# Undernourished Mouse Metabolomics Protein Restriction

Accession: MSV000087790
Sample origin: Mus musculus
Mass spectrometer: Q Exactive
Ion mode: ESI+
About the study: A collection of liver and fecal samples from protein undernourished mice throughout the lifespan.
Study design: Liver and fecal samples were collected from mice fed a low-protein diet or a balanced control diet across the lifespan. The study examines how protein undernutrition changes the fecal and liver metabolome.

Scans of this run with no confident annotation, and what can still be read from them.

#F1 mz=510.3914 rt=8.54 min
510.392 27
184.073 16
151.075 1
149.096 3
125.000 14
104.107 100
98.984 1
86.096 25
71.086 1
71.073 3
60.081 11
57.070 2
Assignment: Ion C26H57NO6P+, likely [M+H]+ of C26H56NO6P; structure open. (p = 0.91).
Annotated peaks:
60.081 = C3H10N+
86.096 = C5H12N+
104.107 = C5H14NO+
125.000 = C2H6O4P+
184.073 = C5H15NO4P+
510.392 = precursor

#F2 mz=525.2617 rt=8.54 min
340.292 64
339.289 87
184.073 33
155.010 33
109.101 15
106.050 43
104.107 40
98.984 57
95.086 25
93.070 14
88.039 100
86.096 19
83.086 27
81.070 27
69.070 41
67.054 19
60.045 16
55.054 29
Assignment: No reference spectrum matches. Formula: undetermined. Small ions: 109.101 C8H13+, 106.050 C3H8NO3+, 104.107 C5H14NO+, 95.086 C7H11+, 93.070 C7H9+, 88.039 C3H6NO2+, 86.096 C5H12N+, 83.086 C6H11+, 81.070 C6H9+, 69.070 C5H9+, 67.054 C5H7+, 60.045 C2H6NO+, 55.054 C4H7+.

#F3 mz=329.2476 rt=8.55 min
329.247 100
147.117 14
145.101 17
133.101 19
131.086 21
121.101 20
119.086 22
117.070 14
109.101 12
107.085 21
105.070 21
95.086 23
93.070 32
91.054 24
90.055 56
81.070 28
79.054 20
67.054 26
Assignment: Ion formula C22H33O2+; adduct and structure open. (p = 1.00).
Annotated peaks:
67.054 = C5H7+
79.054 = C6H7+
81.070 = C6H9+
91.054 = C7H7+
93.070 = C7H9+
95.086 = C7H11+
105.070 = C8H9+
107.085 = C8H11+
109.101 = C8H13+
117.070 = C9H9+
119.086 = C9H11+
121.101 = C9H13+
131.086 = C10H11+
133.101 = C10H13+
145.101 = C11H13+
147.117 = C11H15+
329.247 = precursor

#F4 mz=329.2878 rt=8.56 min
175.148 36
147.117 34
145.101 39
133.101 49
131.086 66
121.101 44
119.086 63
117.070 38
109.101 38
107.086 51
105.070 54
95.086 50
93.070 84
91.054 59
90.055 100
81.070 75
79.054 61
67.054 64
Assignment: Tentatively Ala-C16:0, CCCCCCCCCCCCCCCC(=O)NC(C)C(=O)O or a related isomer (C19H37NO3, [M+H]+). What was isolated is the M+1 isotope of that ion. (p = 0.58)

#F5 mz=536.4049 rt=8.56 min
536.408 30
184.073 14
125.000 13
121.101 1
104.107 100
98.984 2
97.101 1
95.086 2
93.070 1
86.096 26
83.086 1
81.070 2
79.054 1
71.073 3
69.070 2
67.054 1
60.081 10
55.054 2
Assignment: Likely the lipid LPC O-20:1 (C28H58NO6P, [M+H]+). (p = 0.86).
Annotated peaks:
60.081 = C3H10N+
86.096 = C5H12N+
104.107 = C5H14NO+
125.000 = C2H6O4P+
184.073 = C5H15NO4P+
536.408 = precursor

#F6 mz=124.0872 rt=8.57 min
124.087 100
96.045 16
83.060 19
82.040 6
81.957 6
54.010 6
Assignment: Ion formula C6H10N3+; adduct and structure open.

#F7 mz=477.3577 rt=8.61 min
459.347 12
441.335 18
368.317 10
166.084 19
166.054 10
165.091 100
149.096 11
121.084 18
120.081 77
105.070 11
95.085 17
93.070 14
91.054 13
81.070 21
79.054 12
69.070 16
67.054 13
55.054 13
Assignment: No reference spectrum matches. Formula: undetermined. Precursor loses H2O to 459.347, 2 H2O to 441.335. Small ions: 149.096 C10H13O+, 120.081 C8H10N+, 105.070 C8H9+, 95.085 C7H11+, 93.070 C7H9+, 91.054 C7H7+, 81.070 C6H9+, 79.054 C6H7+, 69.070 C5H9+, 67.054 C5H7+, 55.054 C4H7+.

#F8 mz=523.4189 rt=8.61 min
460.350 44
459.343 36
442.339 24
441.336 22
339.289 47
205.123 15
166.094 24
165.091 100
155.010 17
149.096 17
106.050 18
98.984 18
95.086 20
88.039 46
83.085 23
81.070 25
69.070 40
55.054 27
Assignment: Ion formula probably C31H56NO5+. What was isolated is the M+1 isotope of that ion. (p = 0.80)

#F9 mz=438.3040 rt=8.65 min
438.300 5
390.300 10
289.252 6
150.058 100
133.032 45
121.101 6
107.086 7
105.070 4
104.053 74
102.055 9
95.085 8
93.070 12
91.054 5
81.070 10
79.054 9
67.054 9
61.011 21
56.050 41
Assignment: Likely the lipid FA 20:3 amide of methionine (C25H43NO3S, [M+H]+). (p = 0.71).
Annotated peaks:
56.050 = C3H6N+
61.011 = C2H5S+
67.054 = C5H7+
79.054 = C6H7+
81.070 = C6H9+
91.054 = C7H7+
93.070 = C7H9+
95.085 = C7H11+
102.055 = C4H8NO2+
104.053 = C4H10NS+
105.070 = C8H9+
107.086 = C8H11+
121.101 = C9H13+
133.032 = C5H9O2S+
150.058 = C5H12NO2S+
289.252 = C20H33O+
390.300 = C24H40NO3+
438.300 = precursor

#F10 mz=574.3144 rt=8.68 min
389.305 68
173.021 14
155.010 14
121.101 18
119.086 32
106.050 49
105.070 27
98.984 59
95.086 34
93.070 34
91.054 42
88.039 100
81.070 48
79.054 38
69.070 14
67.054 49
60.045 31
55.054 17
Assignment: Tentatively the lipid LPS 22:4 (C28H48NO9P, [M+H]+). (p = 0.68).
Annotated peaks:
55.054 = C4H7+
60.045 = C2H6NO+
67.054 = C5H7+
69.070 = C5H9+
79.054 = C6H7+
81.070 = C6H9+
88.039 = C3H6NO2+
91.054 = C7H7+
93.070 = C7H9+
95.086 = C7H11+
98.984 = H4O4P+
105.070 = C8H9+
106.050 = C3H8NO3+
119.086 = C9H11+
121.101 = C9H13+
155.010 = C3H8O5P+
173.021 = C3H10O6P+
389.305 = C25H41O3+

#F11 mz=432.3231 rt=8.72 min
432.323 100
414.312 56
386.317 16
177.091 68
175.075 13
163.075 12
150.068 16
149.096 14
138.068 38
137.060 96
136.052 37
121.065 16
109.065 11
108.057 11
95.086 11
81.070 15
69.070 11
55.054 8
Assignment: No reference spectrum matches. Candidate ion formulas, none certain: C25H42N3O3+ (100% of fragment height). Top candidate: [M+H]+ of C25H41N3O3. Under C25H42N3O3+: fragment formulas: 414.312 C25H40N3O2+, 386.317 C24H40N3O+, 177.091 C11H13O2+, 175.075 C11H11O2+, 163.075 C10H11O2+, 149.096 C10H13O+, 137.060 C8H9O2+, 121.065 C8H9O+, 109.065 C7H9O+, 95.086 C7H11+, 81.070 C6H9+, 69.070 C5H9+, 55.054 C4H7+. Precursor loses H2O to 414.312, CH2O2 to 386.317.

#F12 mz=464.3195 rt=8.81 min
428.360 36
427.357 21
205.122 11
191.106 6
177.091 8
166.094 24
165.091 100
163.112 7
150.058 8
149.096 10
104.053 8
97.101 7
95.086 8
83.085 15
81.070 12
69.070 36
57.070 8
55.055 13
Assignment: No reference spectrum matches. Formula: undetermined. Small ions: 163.112 C11H15O+, 149.096 C10H13O+, 97.101 C7H13+, 95.086 C7H11+, 83.085 C6H11+, 81.070 C6H9+, 69.070 C5H9+, 57.070 C4H9+, 55.055 C4H7+.

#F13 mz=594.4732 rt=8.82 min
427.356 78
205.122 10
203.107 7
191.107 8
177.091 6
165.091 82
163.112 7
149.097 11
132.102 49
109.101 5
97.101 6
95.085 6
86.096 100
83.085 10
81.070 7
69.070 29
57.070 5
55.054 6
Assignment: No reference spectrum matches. Formula: undetermined. Small ions: 163.112 C11H15O+, 149.097 C10H13O+, 132.102 C6H14NO2+, 109.101 C8H13+, 97.101 C7H13+, 95.085 C7H11+, 86.096 C5H12N+, 83.085 C6H11+, 81.070 C6H9+, 69.070 C5H9+, 55.054 C4H7+.

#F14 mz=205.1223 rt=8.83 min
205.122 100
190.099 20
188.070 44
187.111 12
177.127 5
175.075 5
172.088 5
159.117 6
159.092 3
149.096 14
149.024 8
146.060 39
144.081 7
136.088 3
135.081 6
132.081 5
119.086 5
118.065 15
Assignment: Ion C13H17O2+, likely [M+H]+ of C13H16O2; structure open.

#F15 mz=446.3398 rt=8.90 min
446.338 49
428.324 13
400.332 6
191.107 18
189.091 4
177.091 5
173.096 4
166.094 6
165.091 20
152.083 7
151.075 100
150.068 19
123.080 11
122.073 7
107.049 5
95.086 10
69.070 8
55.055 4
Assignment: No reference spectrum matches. Candidate ion formulas, none certain: C24H49NO4P+ (90% of fragment height). Small ions: 123.080 C8H11O+, 95.086 C7H11+, 69.070 C5H9+.

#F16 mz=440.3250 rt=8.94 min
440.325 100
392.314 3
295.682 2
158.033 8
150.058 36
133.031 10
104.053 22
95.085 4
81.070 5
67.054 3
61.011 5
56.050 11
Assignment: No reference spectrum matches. Formula: undetermined. Small ions: 95.085 C7H11+, 81.070 C6H9+, 67.054 C5H7+, 56.050 C3H6N+.

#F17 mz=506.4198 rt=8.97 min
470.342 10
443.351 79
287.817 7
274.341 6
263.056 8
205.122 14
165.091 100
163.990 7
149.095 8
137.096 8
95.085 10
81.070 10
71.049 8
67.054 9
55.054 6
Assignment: Ion formula probably C31H56NO4+. (p = 0.62).
Structure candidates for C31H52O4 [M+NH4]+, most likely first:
CCOC(=O)C(C)CCCC(C)CCCC(C)CCCC1(C)CCc2c(C)c(O)c(C)c(C)c2O1 (in silico) (0.16)
not listed (0.84)
Annotated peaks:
55.054 = C4H7+
67.054 = C5H7+
71.049 = C4H7O+
81.070 = C6H9+
95.085 = C7H11+
137.096 = C9H13O+
149.095 = C10H13O+
165.091 = C10H13O2+
205.122 = C13H17O2+
443.351 = C29H47O3+

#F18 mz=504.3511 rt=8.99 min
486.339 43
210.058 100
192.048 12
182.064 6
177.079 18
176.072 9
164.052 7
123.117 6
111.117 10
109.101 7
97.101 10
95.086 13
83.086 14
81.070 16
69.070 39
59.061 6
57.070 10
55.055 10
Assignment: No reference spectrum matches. Formula: undetermined. Small ions: 123.117 C9H15+, 111.117 C8H15+, 109.101 C8H13+, 97.101 C7H13+, 95.086 C7H11+, 83.086 C6H11+, 81.070 C6H9+, 69.070 C5H9+, 59.061 C2H7N2+, 57.070 C4H9+, 55.055 C4H7+.

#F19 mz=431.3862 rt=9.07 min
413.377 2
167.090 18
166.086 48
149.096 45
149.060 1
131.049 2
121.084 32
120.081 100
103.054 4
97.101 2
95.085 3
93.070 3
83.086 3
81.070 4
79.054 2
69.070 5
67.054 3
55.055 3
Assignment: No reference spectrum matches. Formula: undetermined. Small ions: 149.096 C10H13O+, 120.081 C8H10N+, 69.070 C5H9+.

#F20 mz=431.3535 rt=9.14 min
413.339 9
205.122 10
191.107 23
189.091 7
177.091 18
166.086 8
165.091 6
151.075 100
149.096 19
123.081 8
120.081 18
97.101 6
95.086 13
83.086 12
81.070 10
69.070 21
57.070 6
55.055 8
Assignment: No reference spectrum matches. Candidate ion formulas, none certain: C28H47O3+ (90% of fragment height). Under C28H47O3+: fragments: 413.339 C28H45O2+, 205.122 C13H17O2+, 191.107 C12H15O2+, 189.091 C12H13O2+, 177.091 C11H13O2+, 165.091 C10H13O2+, 151.075 C9H11O2+, 149.096 C10H13O+, 123.081 C8H11O+, 97.101 C7H13+, 95.086 C7H11+, 83.086 C6H11+, 81.070 C6H9+, 69.070 C5H9+, 57.070 C4H9+, 55.055 C4H7+.

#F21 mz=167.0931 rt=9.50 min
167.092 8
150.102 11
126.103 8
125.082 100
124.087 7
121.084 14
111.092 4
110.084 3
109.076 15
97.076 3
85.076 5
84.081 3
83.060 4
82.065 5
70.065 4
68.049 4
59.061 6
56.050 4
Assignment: Ion C7H11N4O+, likely [M+H]+ of C7H10N4O; structure open. (p = 0.90).
Structure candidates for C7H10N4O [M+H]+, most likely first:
CC(=O)Nc1nc(C)nc(C)n1 (in silico) (0.09)
CC(=O)Nc1nnc(C)c(C)n1 (in silico) (0.05)
N-(4-amino-2-methylpyrimidin-5-yl)acetamide, CC(=O)Nc1cnc(C)nc1N (0.04)
not listed (0.82)
Annotated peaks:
56.050 = C3H6N+
59.061 = C2H7N2+
70.065 = C4H8N+
82.065 = C5H8N+
83.060 = C4H7N2+
85.076 = C4H9N2+
109.076 = C6H9N2+
111.092 = C6H11N2+
124.087 = C6H10N3+
125.082 = C5H9N4+
167.092 = precursor

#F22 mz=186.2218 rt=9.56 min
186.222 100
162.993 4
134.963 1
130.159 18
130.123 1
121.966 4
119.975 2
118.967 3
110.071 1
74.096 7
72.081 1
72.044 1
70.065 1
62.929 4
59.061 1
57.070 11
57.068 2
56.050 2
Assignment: Ion formula C12H28N+; adduct and structure open. This scan alone may not settle the call. (p = 0.98).
Annotated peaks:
57.070 = C4H9+
72.081 = C4H10N+
74.096 = C4H12N+
130.159 = C8H20N+
186.222 = precursor

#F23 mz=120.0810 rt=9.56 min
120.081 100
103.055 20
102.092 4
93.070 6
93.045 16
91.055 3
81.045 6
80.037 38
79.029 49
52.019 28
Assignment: Ion formula C8H10N+; adduct and structure open. Possibly formed in the source.

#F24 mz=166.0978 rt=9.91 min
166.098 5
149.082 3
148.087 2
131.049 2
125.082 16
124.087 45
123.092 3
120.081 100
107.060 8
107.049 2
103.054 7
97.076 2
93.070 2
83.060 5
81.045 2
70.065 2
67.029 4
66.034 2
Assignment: Ion C8H12N3O+, likely [M+H]+ of C8H11N3O; structure open.

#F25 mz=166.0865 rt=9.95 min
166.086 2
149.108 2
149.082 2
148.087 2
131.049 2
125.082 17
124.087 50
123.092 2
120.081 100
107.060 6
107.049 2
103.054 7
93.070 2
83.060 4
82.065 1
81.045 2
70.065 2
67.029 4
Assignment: Likely Phenylalanine, NC(Cc1ccccc1)C(=O)O (C9H11NO2, [M+H]+). (p = 0.89).
Structure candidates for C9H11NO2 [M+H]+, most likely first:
Phenylalanine, NC(Cc1ccccc1)C(=O)O (0.89)
not listed (0.11)
Annotated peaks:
103.054 = C8H7+
120.081 = C8H10N+ phenylalanine immonium
166.086 = precursor
